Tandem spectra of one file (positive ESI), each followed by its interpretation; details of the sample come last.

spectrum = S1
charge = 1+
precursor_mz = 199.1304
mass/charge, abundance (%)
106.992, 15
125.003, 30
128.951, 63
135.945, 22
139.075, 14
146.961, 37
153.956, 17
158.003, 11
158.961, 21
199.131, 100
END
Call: No annotation. Eluted at 318 s.

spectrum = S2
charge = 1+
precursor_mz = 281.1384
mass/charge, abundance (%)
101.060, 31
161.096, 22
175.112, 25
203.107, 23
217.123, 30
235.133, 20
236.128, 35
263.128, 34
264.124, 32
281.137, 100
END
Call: Reads as calcium adduct ion (CaC12H23N3O2+). Estimated probability 0.51. Eluted at 318 s.

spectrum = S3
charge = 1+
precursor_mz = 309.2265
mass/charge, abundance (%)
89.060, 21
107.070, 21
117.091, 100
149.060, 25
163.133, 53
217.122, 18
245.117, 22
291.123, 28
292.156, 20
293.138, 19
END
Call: Low-mass fragments fit 163.133 C8H19O3+, 107.070 C4H11O3+, 89.060 C4H9O2+. Commonly read as 89.060 (polyethylene glycol unit), though other structures fit. Eluted at 318 s.

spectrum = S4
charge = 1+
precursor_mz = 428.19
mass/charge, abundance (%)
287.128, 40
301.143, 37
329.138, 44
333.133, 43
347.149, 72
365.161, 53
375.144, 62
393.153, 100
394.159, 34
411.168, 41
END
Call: No annotation. Eluted at 320 s.

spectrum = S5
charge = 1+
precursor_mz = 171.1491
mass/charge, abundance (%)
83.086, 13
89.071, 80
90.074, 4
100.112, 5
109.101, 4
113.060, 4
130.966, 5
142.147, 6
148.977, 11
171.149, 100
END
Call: Low-mass fragments fit 100.112 C6H14N+, 89.071 C3H9N2O+, 83.086 C6H11+. Eluted at 321 s.

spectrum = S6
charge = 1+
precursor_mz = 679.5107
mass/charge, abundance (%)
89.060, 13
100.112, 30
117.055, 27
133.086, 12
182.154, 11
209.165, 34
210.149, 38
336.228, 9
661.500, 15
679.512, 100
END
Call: Low-mass fragments fit 117.055 C5H9O3+, 100.112 C6H14N+, 89.060 C4H9O2+. Commonly read as 89.060 (polyethylene glycol unit), though other structures fit. Eluted at 321 s.

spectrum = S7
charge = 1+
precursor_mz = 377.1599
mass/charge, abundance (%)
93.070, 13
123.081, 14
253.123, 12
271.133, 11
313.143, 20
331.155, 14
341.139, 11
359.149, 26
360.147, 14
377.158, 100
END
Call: Low-mass fragments fit 93.070 C7H9+. Eluted at 322 s.

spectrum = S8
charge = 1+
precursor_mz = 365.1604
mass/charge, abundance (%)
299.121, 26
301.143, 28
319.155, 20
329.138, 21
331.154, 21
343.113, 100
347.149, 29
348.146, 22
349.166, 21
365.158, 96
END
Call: No confident match or formula. Eluted at 323 s.

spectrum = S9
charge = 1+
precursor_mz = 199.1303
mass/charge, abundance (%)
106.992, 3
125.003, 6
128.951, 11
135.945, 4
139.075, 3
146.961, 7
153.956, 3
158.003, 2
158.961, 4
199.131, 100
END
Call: Unassigned. Eluted at 324 s.

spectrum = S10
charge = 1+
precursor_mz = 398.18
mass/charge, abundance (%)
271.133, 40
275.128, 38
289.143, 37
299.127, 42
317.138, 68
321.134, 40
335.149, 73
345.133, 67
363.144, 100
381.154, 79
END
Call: No annotation. Eluted at 324 s.

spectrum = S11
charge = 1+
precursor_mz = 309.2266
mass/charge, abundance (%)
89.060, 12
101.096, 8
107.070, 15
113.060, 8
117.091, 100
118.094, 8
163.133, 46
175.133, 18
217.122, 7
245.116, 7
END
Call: Low-mass fragments fit 163.133 C8H19O3+, 107.070 C4H11O3+, 89.060 C4H9O2+. Eluted at 324 s.

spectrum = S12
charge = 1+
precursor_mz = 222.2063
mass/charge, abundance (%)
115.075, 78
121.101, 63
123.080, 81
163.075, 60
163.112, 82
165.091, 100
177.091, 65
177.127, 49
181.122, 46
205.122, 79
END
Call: Not annotated. Eluted at 324 s.

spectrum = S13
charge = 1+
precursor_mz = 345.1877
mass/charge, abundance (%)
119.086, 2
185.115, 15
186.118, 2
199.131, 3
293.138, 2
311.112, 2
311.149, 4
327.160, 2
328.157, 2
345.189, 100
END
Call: Low-mass fragments fit 119.086 C9H11+. Eluted at 325 s.

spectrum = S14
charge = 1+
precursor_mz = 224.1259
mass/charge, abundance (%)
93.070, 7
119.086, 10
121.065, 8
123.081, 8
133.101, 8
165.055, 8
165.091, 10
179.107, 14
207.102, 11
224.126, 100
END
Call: No confident match or formula. Eluted at 326 s.

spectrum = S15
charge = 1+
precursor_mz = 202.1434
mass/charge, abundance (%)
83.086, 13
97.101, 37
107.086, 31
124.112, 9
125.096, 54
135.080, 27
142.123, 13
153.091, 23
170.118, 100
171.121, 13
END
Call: Low-mass fragments fit 124.112 C8H14N+, 97.101 C7H13+, 83.086 C6H11+. Eluted at 327 s.

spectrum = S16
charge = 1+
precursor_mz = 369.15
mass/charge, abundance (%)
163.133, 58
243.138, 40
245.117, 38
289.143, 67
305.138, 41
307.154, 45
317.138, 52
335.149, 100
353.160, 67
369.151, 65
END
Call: Low-mass fragments fit 163.133 C8H19O3+. Eluted at 328 s.

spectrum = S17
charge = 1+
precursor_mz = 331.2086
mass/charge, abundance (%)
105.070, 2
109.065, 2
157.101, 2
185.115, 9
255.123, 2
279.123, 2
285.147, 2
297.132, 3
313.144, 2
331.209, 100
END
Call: Low-mass fragments fit 105.070 C8H9+. Eluted at 332 s.

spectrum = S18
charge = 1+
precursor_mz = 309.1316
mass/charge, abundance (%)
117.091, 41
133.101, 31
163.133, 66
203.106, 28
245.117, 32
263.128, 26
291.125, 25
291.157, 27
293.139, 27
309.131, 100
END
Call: Low-mass fragments fit 163.133 C8H19O3+, 133.101 C10H13+. Eluted at 332 s.

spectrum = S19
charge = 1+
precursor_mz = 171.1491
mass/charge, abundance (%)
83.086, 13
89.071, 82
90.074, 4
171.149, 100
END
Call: Low-mass fragments fit 89.071 C3H9N2O+, 83.086 C6H11+. Eluted at 333 s.

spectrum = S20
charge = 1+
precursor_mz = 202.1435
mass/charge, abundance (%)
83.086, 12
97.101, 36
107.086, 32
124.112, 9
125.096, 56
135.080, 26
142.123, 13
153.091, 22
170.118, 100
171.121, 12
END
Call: Low-mass fragments fit 124.112 C8H14N+, 97.101 C7H13+, 83.086 C6H11+. Eluted at 333 s.

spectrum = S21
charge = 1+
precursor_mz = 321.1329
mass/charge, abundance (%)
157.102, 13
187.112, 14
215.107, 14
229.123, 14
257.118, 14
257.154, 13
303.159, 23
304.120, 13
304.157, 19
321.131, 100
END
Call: Reads as calcium adduct ion (CaC14H26O4Na+). Estimated probability 0.52. Eluted at 334 s.

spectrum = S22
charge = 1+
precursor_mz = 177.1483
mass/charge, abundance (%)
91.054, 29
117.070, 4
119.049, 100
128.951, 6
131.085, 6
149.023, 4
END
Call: No confident match or formula. Eluted at 334 s.

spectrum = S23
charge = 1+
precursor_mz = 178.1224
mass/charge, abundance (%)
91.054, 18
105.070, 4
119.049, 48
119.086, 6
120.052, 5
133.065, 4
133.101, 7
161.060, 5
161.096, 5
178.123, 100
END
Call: Low-mass fragments fit 133.101 C10H13+, 119.086 C9H11+, 105.070 C8H9+, 91.054 C7H7+. Commonly read as 91.054 (benzyl or tropylium), though other structures fit. Eluted at 335 s.

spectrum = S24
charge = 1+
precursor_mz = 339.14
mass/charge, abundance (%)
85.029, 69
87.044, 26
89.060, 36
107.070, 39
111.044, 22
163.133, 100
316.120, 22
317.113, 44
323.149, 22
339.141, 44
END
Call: Likely metal adduct ion. Estimated probability 0.54. Eluted at 335 s.

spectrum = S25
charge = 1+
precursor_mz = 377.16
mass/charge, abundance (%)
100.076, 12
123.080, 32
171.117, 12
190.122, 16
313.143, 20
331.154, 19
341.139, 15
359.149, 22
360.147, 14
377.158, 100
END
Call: Not annotated. Eluted at 336 s.

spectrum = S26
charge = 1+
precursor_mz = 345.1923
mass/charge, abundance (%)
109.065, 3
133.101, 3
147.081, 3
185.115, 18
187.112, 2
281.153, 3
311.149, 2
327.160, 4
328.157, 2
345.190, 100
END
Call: Low-mass fragments fit 133.101 C10H13+. Eluted at 336 s.

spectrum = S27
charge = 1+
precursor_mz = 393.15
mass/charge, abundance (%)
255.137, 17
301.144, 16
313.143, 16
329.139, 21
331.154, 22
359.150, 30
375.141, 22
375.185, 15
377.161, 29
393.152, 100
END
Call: Likely metal adduct ion. Estimated probability 0.66. Eluted at 337 s.

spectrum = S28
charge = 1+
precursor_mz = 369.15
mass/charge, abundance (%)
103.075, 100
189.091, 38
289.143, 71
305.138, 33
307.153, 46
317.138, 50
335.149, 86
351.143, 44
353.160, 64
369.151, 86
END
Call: No annotation. Eluted at 338 s.

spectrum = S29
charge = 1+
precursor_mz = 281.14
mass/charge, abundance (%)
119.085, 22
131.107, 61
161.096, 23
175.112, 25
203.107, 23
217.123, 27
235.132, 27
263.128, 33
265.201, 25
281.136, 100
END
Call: Low-mass fragments fit 119.085 C9H11+. Eluted at 338 s.

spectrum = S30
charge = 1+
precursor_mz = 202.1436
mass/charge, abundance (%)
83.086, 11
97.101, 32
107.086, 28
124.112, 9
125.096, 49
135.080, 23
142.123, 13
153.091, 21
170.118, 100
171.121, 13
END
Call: Low-mass fragments fit 124.112 C8H14N+, 97.101 C7H13+, 83.086 C6H11+. Eluted at 339 s.

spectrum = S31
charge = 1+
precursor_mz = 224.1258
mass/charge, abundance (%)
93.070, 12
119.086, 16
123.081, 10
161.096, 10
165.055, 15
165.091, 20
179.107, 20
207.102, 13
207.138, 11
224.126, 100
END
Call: Unassigned. Eluted at 339 s.

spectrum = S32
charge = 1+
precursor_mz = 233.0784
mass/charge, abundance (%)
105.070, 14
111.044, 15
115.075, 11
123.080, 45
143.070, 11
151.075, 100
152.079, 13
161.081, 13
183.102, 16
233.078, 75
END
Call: Low-mass fragments fit 105.070 C8H9+. Eluted at 339 s.

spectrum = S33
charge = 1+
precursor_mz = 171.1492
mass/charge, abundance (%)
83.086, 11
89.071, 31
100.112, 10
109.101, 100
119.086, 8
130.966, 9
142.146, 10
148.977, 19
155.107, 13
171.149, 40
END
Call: Low-mass fragments fit 109.101 C8H13+, 100.112 C6H14N+, 89.071 C3H9N2O+, 83.086 C6H11+. Eluted at 339 s.

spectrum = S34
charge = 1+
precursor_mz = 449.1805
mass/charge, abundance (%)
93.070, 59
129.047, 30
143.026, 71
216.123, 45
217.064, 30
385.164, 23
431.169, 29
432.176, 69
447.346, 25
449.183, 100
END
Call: Low-mass fragments fit 93.070 C7H9+. Eluted at 340 s.

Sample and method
Source given for the study: environmental samples
MS platform: Q Exactive
Study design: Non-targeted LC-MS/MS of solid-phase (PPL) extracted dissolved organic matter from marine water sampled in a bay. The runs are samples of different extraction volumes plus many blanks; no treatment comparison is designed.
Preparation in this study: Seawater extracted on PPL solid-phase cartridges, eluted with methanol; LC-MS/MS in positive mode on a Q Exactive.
This injection: material: seawater dissolved organic matter; extract: PPL solid-phase extraction; method: positive mode
Study: Marine DOM Hawaii K-Bay Survey
Keywords: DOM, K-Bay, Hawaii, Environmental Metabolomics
